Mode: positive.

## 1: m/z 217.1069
89.061 (98, C4H9O2+ (C6H8O3 lost)), 98.096 (19), 101.061 (24), 108.927 (22), 111.045 (172, C6H7O2+ (C4H10O3 lost)), 112.128 (22), 129.055 (108, C6H9O3+ (C4H8O2 lost)), 155.070 (386, C8H11O3+ (C2H6O2 lost)), 173.081 (742, C8H13O4+ (C2H4O lost)), 180.209 (24), 199.097 (115, C10H15O4+ (H2O lost)), 217.107 (999, precursor)
ID: Tentatively Lactone G (AA-DEG), O=C1CCCCC(=O)OCCOCCO1 (C10H16O5, [M+H]+). This scan alone may not settle the call. Confidence 0.58. Elutes at 1067 s.
Structure candidates for C10H16O5 [M+H]+, most likely first: Lactone G (AA-DEG), O=C1CCCCC(=O)OCCOCCO1 (0.58); none of these (0.42)

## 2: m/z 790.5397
184.074 (48, C5H15NO4P+), 603.531 (17), 604.534 (40, C38H70NO4+ (C7H7O4P lost)), 605.542 (255), 649.519 (671, C43H69O4+ (C2H8NO4P lost)), 686.009 (19), 774.069 (49), 790.542 (999, precursor)
ID: Tentative composition C45H77NO8P+. Confidence 0.89. Elutes at 1074 s.

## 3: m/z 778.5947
89.108 (7), 90.092 (32, C4H12NO+), 184.073 (105, C5H15NO4P+), 592.541 (6), 593.541 (42), 637.519 (119, C35H74O7P+ (C7H11NO2 lost)), 720.550 (37, C39H79NO8P+ (C3H6O lost)), 778.599 (999, precursor)
ID: Tentative composition C42H85NO9P+. Likely class: Glycerophospholipids. This scan alone may not settle the call. Confidence 0.73. Elutes at 1061 s.

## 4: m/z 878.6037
71.001 (48), 239.094 (34), 600.569 (27), 618.581 (157, C40H76NO3+), 636.593 (57, C40H78NO4+), 684.009 (39), 758.029 (30), 771.079 (20), 772.080 (103), 773.078 (47), 780.635 (999, C46H86NO8+ (H2O4S lost)), 788.110 (85), 789.108 (37), 790.083 (27), 798.645 (88, C46H88NO9+ (SO3 lost)), 846.106 (25), 860.148 (105), 860.592 (43, C46H86NO11S+ (H2O lost)), 861.146 (36)
ID: Tentatively the lipid SHexCer 40:2;O3 (C46H87NO12S, [M+H]+). This scan alone may not settle the call. Confidence 0.66. Elutes at 1070 s.

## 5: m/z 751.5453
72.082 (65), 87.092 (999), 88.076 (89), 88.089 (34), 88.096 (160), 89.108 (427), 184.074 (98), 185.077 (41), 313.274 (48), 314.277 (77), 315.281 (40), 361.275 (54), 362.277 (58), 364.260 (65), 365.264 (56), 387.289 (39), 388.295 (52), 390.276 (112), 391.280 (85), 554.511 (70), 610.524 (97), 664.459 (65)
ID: Low-mass fragments fit 89.108 C4H13N2+, 88.076 C4H10NO+, 87.092 C4H11N2+, 72.082 C4H10N+. Elutes at 1115 s.

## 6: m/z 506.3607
264.270 (42, C18H34N+), 300.063 (40), 390.374 (43), 408.384 (356, C26H50NO2+ (H3PO4 lost)), 488.350 (999, C26H51NO5P+ (H2O lost)), 506.362 (114, precursor)
ID: Ion C26H53NO6P+, likely [M+H]+ of C26H52NO6P; structure open. Confidence 0.84. Elutes at 1056 s.

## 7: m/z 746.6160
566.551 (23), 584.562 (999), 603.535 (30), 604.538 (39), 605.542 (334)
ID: Losses from the precursor: C6H10O5 to 584.562. Tentative formulas, best first: C42H84NO9+ 0.56. The first would be C42H83NO9 as [M+H]+. Assuming C42H84NO9+: main product ions: 605.542 C35H73O7+, 584.562 C36H74NO4+. Elutes at 1112 s.

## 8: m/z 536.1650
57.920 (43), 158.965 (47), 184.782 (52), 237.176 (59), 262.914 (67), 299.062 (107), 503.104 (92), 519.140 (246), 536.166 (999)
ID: Likely siloxane background ion. This scan alone may not settle the call. Confidence 0.93. Elutes at 1099 s.

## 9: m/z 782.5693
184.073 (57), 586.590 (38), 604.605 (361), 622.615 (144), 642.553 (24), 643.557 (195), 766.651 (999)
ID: Tentative composition C44H81NO8P+. Much of the strong signal is not assigned to this ion. Elutes at 1117 s.

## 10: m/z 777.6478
115.123 (189, C6H15N2+), 116.108 (87, C6H14NO+), 116.127 (48), 117.066 (73, C4H9N2O2+), 117.103 (171, C5H13N2O+), 117.139 (181, C6H17N2+), 184.073 (956, C5H15NO4P+), 185.077 (253), 186.078 (117), 385.275 (32), 386.277 (93), 387.283 (89), 389.264 (44), 389.305 (75), 390.276 (104), 390.315 (56), 391.280 (106), 392.285 (35), 393.297 (84), 394.300 (94), 637.555 (64, C36H78O6P+ (C7H12N2O lost)), 638.559 (999)
ID: Tentative composition C43H90N2O7P+. Confidence 0.75. Elutes at 1117 s.

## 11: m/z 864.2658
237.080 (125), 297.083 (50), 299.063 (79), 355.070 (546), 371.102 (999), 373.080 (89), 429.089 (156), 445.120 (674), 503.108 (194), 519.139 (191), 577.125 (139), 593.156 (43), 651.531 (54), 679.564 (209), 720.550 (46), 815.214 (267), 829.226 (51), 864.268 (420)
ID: Likely siloxane background ion. Confidence 0.95. Elutes at 1060 s.

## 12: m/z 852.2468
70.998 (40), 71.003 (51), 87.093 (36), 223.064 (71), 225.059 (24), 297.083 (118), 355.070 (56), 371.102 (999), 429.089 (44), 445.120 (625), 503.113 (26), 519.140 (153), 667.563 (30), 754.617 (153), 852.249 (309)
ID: Likely siloxane background ion. This scan alone may not settle the call. Confidence 0.93. Elutes at 1066 s.

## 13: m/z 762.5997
71.084 (29), 71.088 (53), 184.073 (62, C5H15NO4P+), 355.070 (32), 371.101 (114), 372.102 (75), 373.101 (134), 376.261 (23), 387.290 (25), 445.119 (37), 446.121 (27), 447.118 (78), 521.137 (22), 522.300 (56), 565.546 (30), 577.519 (999, C37H69O4+ (C5H16NO4P lost)), 582.560 (24), 583.558 (60), 600.558 (67, C36H74NO5+ (C6H11O3P lost)), 607.509 (431, C34H72O6P+ (C8H13NO2 lost)), 621.522 (28)
ID: Tentative composition C42H85NO8P+. Confidence 0.58. Elutes at 1070 s.

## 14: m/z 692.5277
184.074 (179, C5H15NO4P+), 551.505 (66, C35H67O4+ (C2H8NO4P lost)), 552.507 (664), 577.519 (999)
ID: Tentative composition C37H75NO8P+. This scan alone may not settle the call. Confidence 0.56. Elutes at 1078 s.

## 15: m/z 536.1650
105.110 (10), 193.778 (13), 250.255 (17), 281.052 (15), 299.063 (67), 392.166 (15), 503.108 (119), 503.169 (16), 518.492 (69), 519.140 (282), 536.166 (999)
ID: Likely siloxane background ion. This scan alone may not settle the call. Confidence 0.93. Elutes at 1067 s.

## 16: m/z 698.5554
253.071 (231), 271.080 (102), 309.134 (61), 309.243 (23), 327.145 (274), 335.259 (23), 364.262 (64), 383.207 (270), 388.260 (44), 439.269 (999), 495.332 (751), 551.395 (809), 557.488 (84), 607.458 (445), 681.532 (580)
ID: Tentative composition C40H76NO8+. This scan alone may not settle the call. Much of the strong signal is not assigned to this ion. Elutes at 1061 s.

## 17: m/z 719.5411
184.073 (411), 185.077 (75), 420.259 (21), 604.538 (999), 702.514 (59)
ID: Tentative composition C39H77NO8P+. What was isolated is the M+1 isotope of that ion. Confidence 0.73. Elutes at 1070 s.

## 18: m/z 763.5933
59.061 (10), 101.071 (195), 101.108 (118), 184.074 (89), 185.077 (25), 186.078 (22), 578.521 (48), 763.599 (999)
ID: Low-mass fragments fit 101.108 C5H13N2+, 101.071 C4H9N2O+, 59.061 C2H7N2+. Elutes at 1117 s.

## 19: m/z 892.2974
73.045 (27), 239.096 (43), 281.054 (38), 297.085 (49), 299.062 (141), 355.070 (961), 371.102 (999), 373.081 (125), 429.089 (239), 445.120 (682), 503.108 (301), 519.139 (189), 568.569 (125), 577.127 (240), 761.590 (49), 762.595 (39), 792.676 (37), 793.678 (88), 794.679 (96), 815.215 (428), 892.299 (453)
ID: Likely siloxane background ion. Confidence 0.95. Elutes at 1106 s.

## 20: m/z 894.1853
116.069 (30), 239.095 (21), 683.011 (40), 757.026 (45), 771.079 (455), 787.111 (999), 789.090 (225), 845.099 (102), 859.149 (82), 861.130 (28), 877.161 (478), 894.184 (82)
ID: Likely siloxane background ion. This scan alone may not settle the call. Confidence 0.93. Elutes at 1077 s.

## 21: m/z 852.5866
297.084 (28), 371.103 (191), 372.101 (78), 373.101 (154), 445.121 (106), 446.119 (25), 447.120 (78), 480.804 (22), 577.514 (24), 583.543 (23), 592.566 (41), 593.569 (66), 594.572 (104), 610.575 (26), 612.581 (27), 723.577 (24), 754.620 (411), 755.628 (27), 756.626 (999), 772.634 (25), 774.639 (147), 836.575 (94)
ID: Tentative composition C44H86NO12S+. Elutes at 1061 s.

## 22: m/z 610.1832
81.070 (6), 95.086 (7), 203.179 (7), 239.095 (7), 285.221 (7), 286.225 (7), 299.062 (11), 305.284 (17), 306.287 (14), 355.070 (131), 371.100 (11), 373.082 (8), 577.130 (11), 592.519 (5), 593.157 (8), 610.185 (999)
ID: Likely siloxane background ion. This scan alone may not settle the call. Confidence 0.93. Elutes at 1094 s.

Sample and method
Source: Mus musculus
Acquired on: Q Exactive
Preparation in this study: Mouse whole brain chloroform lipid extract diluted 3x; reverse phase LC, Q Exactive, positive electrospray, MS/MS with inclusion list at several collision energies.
Material: whole brain
Genotype: wild type
Extract: chloroform lipid extract, 3x diluted
Project: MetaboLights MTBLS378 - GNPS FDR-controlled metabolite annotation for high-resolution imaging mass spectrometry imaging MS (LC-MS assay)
